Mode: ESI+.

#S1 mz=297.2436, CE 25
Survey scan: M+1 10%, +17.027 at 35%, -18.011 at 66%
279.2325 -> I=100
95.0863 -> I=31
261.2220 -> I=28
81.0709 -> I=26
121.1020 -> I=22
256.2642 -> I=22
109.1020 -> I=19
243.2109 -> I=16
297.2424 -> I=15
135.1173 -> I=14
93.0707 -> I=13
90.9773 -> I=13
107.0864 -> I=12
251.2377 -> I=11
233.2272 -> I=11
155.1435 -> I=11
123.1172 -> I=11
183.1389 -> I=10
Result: Ion formula C18H33O3+; adduct and structure open. Observed at 15.0 min.

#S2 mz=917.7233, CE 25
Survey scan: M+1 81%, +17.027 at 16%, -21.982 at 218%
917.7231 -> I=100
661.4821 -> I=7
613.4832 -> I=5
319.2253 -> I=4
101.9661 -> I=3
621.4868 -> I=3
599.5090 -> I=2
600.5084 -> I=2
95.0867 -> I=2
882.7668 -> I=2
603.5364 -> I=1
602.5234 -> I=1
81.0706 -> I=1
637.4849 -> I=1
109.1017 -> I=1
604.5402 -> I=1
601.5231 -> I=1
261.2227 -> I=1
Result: Best ion formula, uncertain: C57H98NaO7+. This ion alone may not settle the call. Observed at 15.1 min.

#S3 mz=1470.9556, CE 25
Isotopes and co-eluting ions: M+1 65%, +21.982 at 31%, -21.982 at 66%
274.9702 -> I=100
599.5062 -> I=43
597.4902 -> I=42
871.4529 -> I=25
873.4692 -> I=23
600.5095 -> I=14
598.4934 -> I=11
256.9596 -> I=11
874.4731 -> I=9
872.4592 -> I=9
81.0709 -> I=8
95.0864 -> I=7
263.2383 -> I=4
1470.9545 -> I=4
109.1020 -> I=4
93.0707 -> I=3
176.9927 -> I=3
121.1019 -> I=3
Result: By mass alone: 95.0864 C7H11+, 81.0709 C6H9+. Observed at 15.1 min.

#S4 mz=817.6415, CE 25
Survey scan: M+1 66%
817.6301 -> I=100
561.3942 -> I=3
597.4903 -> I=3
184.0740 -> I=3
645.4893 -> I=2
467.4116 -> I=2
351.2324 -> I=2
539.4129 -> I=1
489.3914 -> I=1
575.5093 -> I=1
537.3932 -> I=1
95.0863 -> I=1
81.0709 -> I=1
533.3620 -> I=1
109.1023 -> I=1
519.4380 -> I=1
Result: By mass alone: 109.1023 C8H13+, 95.0863 C7H11+, 81.0709 C6H9+. Observed at 15.1 min.

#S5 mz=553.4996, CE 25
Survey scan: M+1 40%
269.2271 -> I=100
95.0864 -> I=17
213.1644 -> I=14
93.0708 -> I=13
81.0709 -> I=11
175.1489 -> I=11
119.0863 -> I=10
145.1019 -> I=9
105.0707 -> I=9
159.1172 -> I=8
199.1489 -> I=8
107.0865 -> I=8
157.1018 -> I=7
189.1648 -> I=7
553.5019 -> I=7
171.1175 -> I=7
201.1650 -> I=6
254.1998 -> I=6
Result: Ion formula C38H65O2+; adduct and structure open. Observed at 15.1 min.

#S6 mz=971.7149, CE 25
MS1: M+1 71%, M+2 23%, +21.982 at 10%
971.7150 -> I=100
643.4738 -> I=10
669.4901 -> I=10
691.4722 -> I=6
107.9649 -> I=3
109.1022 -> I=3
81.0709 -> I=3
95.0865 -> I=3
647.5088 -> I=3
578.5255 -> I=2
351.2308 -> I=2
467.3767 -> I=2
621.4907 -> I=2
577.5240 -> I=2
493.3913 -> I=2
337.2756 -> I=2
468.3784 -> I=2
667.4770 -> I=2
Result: Best ion formula, uncertain: C63H96NaO6+. Observed at 15.3 min.
Annotated peaks: 81.0709 C6H9+; 95.0865 C7H11+; 109.1022 C8H13+; 643.4738 C41H64NaO4+; 669.4901 C43H66NaO4+; 971.7150 precursor

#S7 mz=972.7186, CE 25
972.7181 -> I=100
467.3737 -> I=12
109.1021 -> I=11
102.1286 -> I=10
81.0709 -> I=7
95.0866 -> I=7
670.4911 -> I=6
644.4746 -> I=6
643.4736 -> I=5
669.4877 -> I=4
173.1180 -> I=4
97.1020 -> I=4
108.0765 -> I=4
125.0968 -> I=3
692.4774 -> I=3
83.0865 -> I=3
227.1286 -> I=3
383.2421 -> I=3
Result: Best ion formula, uncertain: C63H96NaO6+. The spectrum may be mixed. Observed at 15.3 min.

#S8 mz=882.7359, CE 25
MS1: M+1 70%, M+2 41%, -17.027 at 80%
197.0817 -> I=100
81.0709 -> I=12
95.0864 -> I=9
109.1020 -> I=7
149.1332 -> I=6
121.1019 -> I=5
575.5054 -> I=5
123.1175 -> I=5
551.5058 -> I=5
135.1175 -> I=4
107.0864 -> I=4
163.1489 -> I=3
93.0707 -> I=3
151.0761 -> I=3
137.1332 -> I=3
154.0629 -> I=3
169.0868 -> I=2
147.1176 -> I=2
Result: [M+NH4]+ of C59H92O4, probably Ubiquinol, COc1c(O)c(C)c(CC=C(C)CCC=C(C)CCC=C(C)CCC=C(C)CCC=C(C)CCC=C(C)CCC=C(C)CCC=C(C)CCC=C(C)CCC=C(C)C)c(O)c1OC. Likely class: Prenol lipids. (p = 0.73). Observed at 15.4 min.
Structure candidates for C59H92O4 [M+NH4]+, most likely first: Ubiquinol, COc1c(O)c(C)c(CC=C(C)CCC=C(C)CCC=C(C)CCC=C(C)CCC=C(C)CCC=C(C)CCC=C(C)CCC=C(C)CCC=C(C)CCC=C(C)C)c(O)c1OC, p=73%; other, p=27%
Annotated peaks: 81.0709 C6H9+; 95.0864 C7H11+; 109.1020 C8H13+; 121.1019 C9H13+; 123.1175 C9H15+ (piece *C=C(C)CCC=C(C)C); 135.1175 C10H15+; 149.1332 C11H17+; 197.0817 C10H13O4+ (piece *Cc1c(C)c(O)c(OC)c(OC)c1O); 551.5058 C35H67O4+

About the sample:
Acquired on: Thermo Q Exactive Plus Orbitrap
Run type: pooled QC
Method: positive mode, reversed phase C18
Run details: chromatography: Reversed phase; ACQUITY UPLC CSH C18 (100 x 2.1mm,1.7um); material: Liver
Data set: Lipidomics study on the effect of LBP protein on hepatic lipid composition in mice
